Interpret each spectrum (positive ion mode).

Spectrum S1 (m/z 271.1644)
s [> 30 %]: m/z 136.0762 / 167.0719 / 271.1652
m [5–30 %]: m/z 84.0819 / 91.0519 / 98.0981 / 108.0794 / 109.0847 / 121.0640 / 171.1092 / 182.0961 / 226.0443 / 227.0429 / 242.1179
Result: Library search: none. No formula scored well. RT 1.9 min.

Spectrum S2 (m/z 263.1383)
s [> 30 %]: m/z 120.0801 [C8H10N+]
m [5–30 %]: m/z 103.0534 [C8H7+] / 118.0650 [C8H8N+] / 135.0906 [C8H11N2+] / 146.0578 / 158.0611 / 164.0736 / 173.0782 / 174.0895 / 175.0824 / 178.0963 / 193.0167 / 193.0968 [C10H13N2O2+] / 201.0613
Result: Likely formula C14H18N2O3 ([M+H]+, ion C14H19N2O3+). RT 2.0 min.

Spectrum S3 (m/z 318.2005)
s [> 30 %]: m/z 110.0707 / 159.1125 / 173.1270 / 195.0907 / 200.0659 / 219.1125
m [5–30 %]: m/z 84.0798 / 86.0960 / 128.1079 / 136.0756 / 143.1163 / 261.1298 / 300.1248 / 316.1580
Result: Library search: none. No formula scored well. Small ions: 159.1125 C7H15N2O2+, 110.0707 C5H8N3+, 86.0960 C5H12N+, 84.0798 C5H10N+. RT 2.0 min.

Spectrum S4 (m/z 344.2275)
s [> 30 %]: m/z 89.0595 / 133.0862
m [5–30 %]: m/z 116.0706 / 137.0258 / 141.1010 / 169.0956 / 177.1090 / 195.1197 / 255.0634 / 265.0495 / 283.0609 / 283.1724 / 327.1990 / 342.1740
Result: C14H30O8, seen as [M+NH4]+; assigned to heptaethylene glycol, OCCOCCOCCOCCOCCOCCOCCO. RT 2.0 min.

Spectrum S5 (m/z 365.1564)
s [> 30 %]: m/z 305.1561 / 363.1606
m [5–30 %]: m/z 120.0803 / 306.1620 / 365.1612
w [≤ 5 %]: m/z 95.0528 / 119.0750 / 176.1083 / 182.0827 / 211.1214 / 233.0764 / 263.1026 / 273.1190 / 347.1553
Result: Tentative composition C14H30KO8+. This ion alone may not settle the call. Much of the strong signal is not assigned to this ion. RT 2.0 min.

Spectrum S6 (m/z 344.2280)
s [> 30 %]: m/z 89.0600 [C4H9O2+] / 133.0854 [C6H13O3+]
m [5–30 %]: m/z 87.0442 [C4H7O2+] / 90.0633 / 134.0891 / 137.0228 [C7H5O3+] / 141.1021 / 177.1105 [C8H17O4+] / 186.1228 / 239.1494 / 255.0611 / 265.0488 / 283.0606 / 327.2011 [C14H31O8+]
Result: [M+NH4]+ of C14H30O8; best candidate, uncertain: heptaethylene glycol, OCCOCCOCCOCCOCCOCCOCCO. RT 2.0 min.
Chance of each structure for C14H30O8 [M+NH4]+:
- 0.56 heptaethylene glycol, OCCOCCOCCOCCOCCOCCOCCO
- 0.44 none of these

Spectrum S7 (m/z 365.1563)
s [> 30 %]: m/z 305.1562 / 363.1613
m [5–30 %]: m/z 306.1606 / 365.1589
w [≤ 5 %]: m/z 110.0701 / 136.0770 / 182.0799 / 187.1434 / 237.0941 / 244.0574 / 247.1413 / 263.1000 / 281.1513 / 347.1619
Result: Tentative composition C14H30KO8+. This ion alone may not settle the call. Much of the strong signal is not assigned to this ion. RT 2.1 min.

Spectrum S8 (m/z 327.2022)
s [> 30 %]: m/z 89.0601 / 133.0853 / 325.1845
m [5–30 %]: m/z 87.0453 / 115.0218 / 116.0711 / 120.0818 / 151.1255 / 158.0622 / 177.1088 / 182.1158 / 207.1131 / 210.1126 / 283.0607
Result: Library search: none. No formula scored well. Small ions: 133.0853 C6H13O3+, 89.0601 C4H9O2+. RT 2.1 min.

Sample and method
Organism or sample type: Homo sapiens
Mass spectrometer: maXis (Bruker Daltonics maXis series)
Preparation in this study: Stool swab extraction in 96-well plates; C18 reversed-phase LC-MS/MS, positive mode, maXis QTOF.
Dose: dilution factor 2
Material: human stool
Data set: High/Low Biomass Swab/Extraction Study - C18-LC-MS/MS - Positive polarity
